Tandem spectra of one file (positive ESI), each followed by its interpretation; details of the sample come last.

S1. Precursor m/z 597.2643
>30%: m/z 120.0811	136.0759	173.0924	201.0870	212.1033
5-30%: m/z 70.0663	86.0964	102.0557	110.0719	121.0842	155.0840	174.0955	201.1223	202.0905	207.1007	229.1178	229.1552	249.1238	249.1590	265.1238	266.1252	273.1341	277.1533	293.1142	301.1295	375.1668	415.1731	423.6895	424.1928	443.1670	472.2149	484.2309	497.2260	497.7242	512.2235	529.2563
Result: By mass alone: 173.0924 C7H13N2O3+, 136.0759 C8H10NO+, 102.0557 C4H8NO2+, 86.0964 C5H12N+. Often a marker: 136.0759 (tyrosine immonium); isomers are possible. RT 3.4 min.

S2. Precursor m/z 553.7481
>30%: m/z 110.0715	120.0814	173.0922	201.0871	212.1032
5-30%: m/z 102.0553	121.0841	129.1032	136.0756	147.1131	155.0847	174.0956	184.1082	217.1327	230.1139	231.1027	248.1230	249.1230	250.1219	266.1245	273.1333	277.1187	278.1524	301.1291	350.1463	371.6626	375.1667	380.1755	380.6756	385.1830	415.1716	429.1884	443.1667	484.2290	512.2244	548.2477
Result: By mass alone: 173.0922 C7H13N2O3+, 147.1131 C6H15N2O2+, 110.0715 C5H8N3+, 102.0553 C4H8NO2+. Often a marker: 110.0715 (histidine immonium); isomers are possible. RT 3.4 min.

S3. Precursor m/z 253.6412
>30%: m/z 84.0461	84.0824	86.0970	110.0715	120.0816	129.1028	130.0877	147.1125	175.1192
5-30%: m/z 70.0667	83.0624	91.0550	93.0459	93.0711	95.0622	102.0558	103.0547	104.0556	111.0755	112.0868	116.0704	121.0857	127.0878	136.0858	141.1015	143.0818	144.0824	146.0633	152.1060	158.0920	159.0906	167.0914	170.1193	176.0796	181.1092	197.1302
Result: No annotation. RT 3.5 min.

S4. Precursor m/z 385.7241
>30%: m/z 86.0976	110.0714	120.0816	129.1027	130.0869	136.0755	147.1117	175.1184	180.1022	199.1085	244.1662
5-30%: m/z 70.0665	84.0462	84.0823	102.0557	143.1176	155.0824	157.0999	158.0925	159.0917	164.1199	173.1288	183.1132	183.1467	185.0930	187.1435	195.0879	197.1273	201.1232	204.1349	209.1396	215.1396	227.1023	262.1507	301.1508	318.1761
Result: By mass alone: 173.1288 C8H17N2O2+, 159.0917 C10H11N2+, 158.0925 C6H12N3O2+, 130.0869 C6H12NO2+, 110.0714 C5H8N3+, 102.0557 C4H8NO2+. Often a marker: 110.0714 (histidine immonium); isomers are possible. RT 3.5 min.

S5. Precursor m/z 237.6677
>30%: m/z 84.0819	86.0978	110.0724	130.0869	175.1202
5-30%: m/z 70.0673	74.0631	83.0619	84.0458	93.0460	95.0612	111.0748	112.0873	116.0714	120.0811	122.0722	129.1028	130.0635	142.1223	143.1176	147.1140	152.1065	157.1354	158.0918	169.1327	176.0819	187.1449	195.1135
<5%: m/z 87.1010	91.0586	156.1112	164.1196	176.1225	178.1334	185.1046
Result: Not annotated. RT 3.5 min.

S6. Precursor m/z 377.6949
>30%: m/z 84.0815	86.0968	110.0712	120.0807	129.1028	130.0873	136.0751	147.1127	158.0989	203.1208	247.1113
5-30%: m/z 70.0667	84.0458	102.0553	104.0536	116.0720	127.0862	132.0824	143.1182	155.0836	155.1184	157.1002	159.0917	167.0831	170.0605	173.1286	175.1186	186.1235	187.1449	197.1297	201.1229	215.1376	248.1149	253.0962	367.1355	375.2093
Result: By mass alone: 173.1286 C8H17N2O2+, 159.0917 C10H11N2+, 155.1184 C8H15N2O+, 147.1127 C6H15N2O2+, 143.1182 C7H15N2O+, 110.0712 C5H8N3+, 102.0553 C4H8NO2+, 86.0968 C5H12N+, 84.0815 C5H10N+. Often a marker: 159.0917 (tryptophan immonium), 110.0712 (histidine immonium), 86.0968 (leucine or isoleucine immonium); isomers are possible. RT 3.5 min.

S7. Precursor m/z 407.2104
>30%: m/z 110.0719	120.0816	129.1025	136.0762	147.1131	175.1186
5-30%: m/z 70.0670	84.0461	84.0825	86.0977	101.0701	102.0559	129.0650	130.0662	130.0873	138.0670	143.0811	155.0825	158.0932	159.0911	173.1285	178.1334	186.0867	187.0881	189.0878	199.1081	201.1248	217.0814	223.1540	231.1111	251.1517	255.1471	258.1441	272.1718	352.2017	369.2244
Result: By mass alone: 173.1285 C8H17N2O2+, 159.0911 C10H11N2+, 147.1131 C6H15N2O2+, 143.0811 C6H11N2O2+, 136.0762 C8H10NO+. Often a marker: 159.0911 (tryptophan immonium), 136.0762 (tyrosine immonium); isomers are possible. RT 3.5 min.

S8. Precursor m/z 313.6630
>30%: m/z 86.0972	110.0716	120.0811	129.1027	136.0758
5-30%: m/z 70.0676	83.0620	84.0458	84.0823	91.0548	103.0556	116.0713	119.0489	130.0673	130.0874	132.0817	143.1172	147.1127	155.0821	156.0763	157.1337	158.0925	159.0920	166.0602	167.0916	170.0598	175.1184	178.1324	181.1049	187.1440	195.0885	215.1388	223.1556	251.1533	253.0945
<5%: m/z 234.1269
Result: By mass alone: 91.0548 C7H7+, 86.0972 C5H12N+. Often a marker: 86.0972 (leucine or isoleucine immonium); isomers are possible. RT 3.5 min.

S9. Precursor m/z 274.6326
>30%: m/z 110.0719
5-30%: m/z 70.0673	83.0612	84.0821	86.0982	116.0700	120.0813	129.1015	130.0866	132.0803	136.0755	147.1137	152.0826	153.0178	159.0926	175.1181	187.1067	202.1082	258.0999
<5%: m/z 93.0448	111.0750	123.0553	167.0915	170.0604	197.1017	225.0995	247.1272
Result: No annotation. RT 3.5 min.

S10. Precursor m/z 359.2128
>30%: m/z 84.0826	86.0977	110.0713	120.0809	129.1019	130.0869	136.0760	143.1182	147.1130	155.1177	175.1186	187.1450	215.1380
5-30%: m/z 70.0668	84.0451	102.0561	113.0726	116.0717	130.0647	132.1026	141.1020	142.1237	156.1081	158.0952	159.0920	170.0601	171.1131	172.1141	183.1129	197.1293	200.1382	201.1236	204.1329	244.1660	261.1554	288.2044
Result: By mass alone: 171.1131 C8H15N2O2+, 159.0920 C10H11N2+, 147.1130 C6H15N2O2+, 143.1182 C7H15N2O+, 136.0760 C8H10NO+, 132.1026 C6H14NO2+, 130.0869 C6H12NO2+, 130.0647 C9H8N+, 110.0713 C5H8N3+, 84.0451 C4H6NO+. Often a marker: 159.0920 (tryptophan immonium), 136.0760 (tyrosine immonium), 110.0713 (histidine immonium); isomers are possible. RT 3.5 min.

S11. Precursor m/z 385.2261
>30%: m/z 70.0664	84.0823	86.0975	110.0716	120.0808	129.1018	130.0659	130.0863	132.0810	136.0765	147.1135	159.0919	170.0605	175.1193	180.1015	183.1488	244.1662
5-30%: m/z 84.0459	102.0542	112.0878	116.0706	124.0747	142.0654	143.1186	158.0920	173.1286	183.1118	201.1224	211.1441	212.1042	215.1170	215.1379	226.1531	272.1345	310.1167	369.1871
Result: Formula candidates: C18H33N4O3S+ 0.09. By mass alone: 173.1286 C8H17N2O2+, 159.0919 C10H11N2+, 158.0920 C6H12N3O2+, 143.1186 C7H15N2O+, 142.0654 C10H8N+, 136.0765 C8H10NO+, 132.0810 C9H10N+, 130.0863 C6H12NO2+, 130.0659 C9H8N+, 116.0706 C5H10NO2+. Often a marker: 159.0919 (tryptophan immonium), 136.0765 (tyrosine immonium), 130.0659 (indole methylene); isomers are possible. RT 3.5 min.

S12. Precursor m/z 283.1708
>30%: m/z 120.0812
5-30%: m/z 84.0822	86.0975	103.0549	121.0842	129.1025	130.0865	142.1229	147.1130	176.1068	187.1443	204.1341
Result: By mass alone: 103.0549 C8H7+. RT 3.6 min.

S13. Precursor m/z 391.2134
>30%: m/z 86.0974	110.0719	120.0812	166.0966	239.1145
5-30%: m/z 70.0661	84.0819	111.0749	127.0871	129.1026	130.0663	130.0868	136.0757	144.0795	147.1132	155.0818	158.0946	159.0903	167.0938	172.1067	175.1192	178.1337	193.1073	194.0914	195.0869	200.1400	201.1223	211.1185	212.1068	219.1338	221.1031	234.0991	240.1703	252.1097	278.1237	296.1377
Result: By mass alone: 155.0818 C7H11N2O2+, 147.1132 C6H15N2O2+, 136.0757 C8H10NO+, 130.0868 C6H12NO2+, 127.0871 C6H11N2O+. Often a marker: 136.0757 (tyrosine immonium); isomers are possible. RT 3.7 min.

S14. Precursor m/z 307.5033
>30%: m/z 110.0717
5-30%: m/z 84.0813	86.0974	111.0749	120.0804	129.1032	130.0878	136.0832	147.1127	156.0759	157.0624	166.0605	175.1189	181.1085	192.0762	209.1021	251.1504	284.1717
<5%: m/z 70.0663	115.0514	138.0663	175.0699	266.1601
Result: By mass alone: 84.0813 C5H10N+. RT 3.7 min.

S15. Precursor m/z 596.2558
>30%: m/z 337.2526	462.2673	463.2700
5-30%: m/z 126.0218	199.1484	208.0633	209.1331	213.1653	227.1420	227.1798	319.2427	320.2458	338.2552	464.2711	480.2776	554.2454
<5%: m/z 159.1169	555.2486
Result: The ion is C26H46NO10S2+. RT 3.7 min.

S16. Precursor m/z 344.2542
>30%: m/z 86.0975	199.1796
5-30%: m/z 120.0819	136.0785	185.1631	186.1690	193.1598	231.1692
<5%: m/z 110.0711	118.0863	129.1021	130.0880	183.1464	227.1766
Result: Best ion formula, uncertain: C17H34N3O4+. This spectrum alone may not be enough to confirm it. RT 3.8 min.

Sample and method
Organism or sample type: Mus musculus
Mass spectrometer: impact
Sample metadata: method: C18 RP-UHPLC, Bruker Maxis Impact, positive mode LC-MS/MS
Keywords: GNPS, Metabolomics, mus musculus
Accession: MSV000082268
